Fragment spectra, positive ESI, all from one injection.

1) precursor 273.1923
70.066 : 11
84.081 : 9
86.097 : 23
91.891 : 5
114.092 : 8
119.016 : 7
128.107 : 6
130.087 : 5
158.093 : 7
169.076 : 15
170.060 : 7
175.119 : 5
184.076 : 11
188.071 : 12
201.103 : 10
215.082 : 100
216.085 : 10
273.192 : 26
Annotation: Ion formula C12H25N4O3+; adduct and structure open. This scan alone may not settle the call. Some main peaks are unassigned, so the spectrum may be mixed. RT 2.1 min.

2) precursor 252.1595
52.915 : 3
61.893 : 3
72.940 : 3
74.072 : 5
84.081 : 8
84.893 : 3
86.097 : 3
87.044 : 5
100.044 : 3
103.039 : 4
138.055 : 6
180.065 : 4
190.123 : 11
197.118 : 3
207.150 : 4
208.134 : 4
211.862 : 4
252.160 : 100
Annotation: Tentative composition C14H22NO3+. RT 2.0 min.
Peaks:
  84.081 C5H10N+ (loss of C9H12O3)
  86.097 C5H12N+ (loss of C9H10O3)
  87.044 C4H7O2+ (loss of C10H15NO)
  103.039 C4H7O3+ (loss of C10H15N)
  138.055 C7H8NO2+ (loss of C7H14O)
  180.065 C9H10NO3+ (loss of C5H12)
  190.123 C12H16NO+ (loss of C2H6O2)
  197.118 C11H17O3+ (loss of C3H5N)
  208.134 C12H18NO2+ (loss of C2H4O)
  252.160 C14H22NO3+ precursor

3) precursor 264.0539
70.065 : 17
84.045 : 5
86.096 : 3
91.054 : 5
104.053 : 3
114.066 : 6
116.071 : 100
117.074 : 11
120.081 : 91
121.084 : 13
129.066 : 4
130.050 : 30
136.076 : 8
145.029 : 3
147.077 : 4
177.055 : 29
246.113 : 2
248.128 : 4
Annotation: Candidate ion formulas, none certain: C9H14NO6S+, score 0.63. The first would be C9H13NO6S as [M+H]+. Under C9H14NO6S+: peaks explained: 136.076 C8H10NO+, 130.050 C5H8NO3+, 120.081 C8H10N+, 116.071 C5H10NO2+, 91.054 C7H7+, 84.045 C4H6NO+, 70.065 C4H8N+. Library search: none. RT 2.0 min.

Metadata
Organism or sample type: Homo sapiens
Mass spectrometer: Q Exactive
Study design: The design supports comparisons over treatment time and between disease groups.
Preparation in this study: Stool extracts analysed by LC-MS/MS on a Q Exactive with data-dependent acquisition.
Time: week 2
Material: feces
Clinical group: Crohn's disease
Data set: Untargeted Metabolomics Samples UCSD
